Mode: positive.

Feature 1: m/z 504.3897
x = 189.112 intensity = 9999 id = C9H17O4+ | x = 469.353 intensity = 9496 id = C27H49O6+ (H2O + NH3 lost) | x = 97.101 intensity = 9115 id = C7H13+ | x = 83.086 intensity = 7358 id = C6H11+ | x = 95.086 intensity = 5849 id = C7H11+ | x = 281.247 intensity = 5624 id = C18H33O2+ | x = 69.070 intensity = 5424 id = C5H9+ | x = 299.257 intensity = 4963 id = C18H35O3+ | x = 263.236 intensity = 4936 id = C18H31O+ | x = 81.070 intensity = 4780 id = C6H9+ | x = 245.226 intensity = 4533 id = C18H29+ | x = 125.096 intensity = 3933 id = C8H13O+ | x = 111.117 intensity = 3662 id = C8H15+ | x = 57.070 intensity = 3493 id = C4H9+ | x = 109.101 intensity = 3354 id = C8H13+ | x = 71.086 intensity = 3115 id = C5H11+ | x = 147.117 intensity = 2817 id = C11H15+ | x = 133.101 intensity = 2394 id = C10H13+ | x = 55.055 intensity = 2240 id = C4H7+ | x = 67.055 intensity = 2207 id = C5H7+ | x = 161.132 intensity = 2066 id = C12H17+ | x = 171.102 intensity = 2016 id = C9H15O3+ | x = 123.117 intensity = 1886 id = C9H15+ | x = 175.148 intensity = 1863 id = C13H19+ | x = 107.086 intensity = 1861 id = C8H11+ | x = 125.133 intensity = 1838 id = C9H17+ | x = 121.101 intensity = 1805 id = C9H13+ | x = 165.128 intensity = 1677 id = C11H17O+ | x = 179.143 intensity = 1626 id = C12H19O+ | x = 447.346 intensity = 1577 | x = 470.355 intensity = 1556 | x = 135.117 intensity = 1550 id = C10H15+ | x = 141.128 intensity = 1410 id = C9H17O+ | x = 93.070 intensity = 1346 id = C7H9+ | x = 189.164 intensity = 1305 id = C14H21+ | x = 155.143 intensity = 1242 id = C10H19O+
Result: [M+NH4]+ of C27H50O7; a weak lead is 9-(8-carboxyoctanoyloxy)-10-hydroxyoctadecanoic acid, CCCCCCCCC(O)C(CCCCCCCC(=O)O)OC(=O)CCCCCCCC(=O)O or something close to it. (p = 0.50). Retention time: 280 s.
Possible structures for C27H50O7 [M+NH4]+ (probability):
  9-(8-carboxyoctanoyloxy)-10-hydroxyoctadecanoic acid, CCCCCCCCC(O)C(CCCCCCCC(=O)O)OC(=O)CCCCCCCC(=O)O 0.32
  none of these 0.68

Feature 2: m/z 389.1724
x = 389.173 intensity = 9999 id = C23H26NaO4+ precursor | x = 226.097 intensity = 5244 id = C13H15NaO2+• | x = 186.066 intensity = 1262 id = C10H11NaO2+• | x = 225.089 intensity = 1153 id = C13H14NaO2+ (C10H12O2 lost) | x = 89.060 intensity = 491 | x = 187.073 intensity = 456 id = C10H12NaO2+ | x = 80.948 intensity = 396 | x = 87.917 intensity = 275 | x = 56.937 intensity = 261 | x = 55.065 intensity = 261 | x = 54.956 intensity = 221
Result: Ion C23H26NaO4+, likely [M+Na]+ of C23H26O4; structure open. This ion alone may not settle the call. (p = 0.78). Retention time: 295 s.

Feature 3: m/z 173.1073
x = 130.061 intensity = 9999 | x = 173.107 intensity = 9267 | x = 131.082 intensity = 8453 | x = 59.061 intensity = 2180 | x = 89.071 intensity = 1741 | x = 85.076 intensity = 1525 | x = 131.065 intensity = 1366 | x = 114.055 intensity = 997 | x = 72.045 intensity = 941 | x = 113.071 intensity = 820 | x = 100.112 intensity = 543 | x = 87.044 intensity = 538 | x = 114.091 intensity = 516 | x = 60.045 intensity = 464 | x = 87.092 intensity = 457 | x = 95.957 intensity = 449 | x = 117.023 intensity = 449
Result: By mass alone: 59.061 C2H7N2+. Retention time: 473 s.

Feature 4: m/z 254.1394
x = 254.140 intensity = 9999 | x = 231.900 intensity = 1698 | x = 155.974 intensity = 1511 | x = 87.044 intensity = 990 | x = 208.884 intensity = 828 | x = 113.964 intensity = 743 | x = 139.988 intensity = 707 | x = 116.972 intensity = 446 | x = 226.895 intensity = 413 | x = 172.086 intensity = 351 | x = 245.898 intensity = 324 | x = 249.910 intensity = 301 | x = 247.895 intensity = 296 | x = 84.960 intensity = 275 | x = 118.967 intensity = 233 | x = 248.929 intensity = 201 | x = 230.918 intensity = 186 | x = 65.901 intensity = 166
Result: By mass alone: 172.086 C10H10N3+, 87.044 C4H7O2+. Retention time: 496 s.

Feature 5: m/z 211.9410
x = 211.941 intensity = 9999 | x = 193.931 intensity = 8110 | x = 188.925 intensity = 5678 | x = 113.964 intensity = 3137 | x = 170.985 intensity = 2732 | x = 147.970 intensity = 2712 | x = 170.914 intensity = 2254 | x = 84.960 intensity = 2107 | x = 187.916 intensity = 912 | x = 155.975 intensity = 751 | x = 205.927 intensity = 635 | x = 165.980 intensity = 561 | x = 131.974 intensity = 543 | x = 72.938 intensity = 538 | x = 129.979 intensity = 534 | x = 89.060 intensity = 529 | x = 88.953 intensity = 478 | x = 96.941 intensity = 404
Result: Likely inorganic or metal-containing ion. (p = 0.80). Retention time: 514 s.

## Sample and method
Source given for the study: environmental samples
Mass spectrometer: Q Exactive
Preparation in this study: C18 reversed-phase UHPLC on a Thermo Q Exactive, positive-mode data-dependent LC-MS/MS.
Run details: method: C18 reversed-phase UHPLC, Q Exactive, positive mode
Project: EMP 500 Metabolomics
Keywords: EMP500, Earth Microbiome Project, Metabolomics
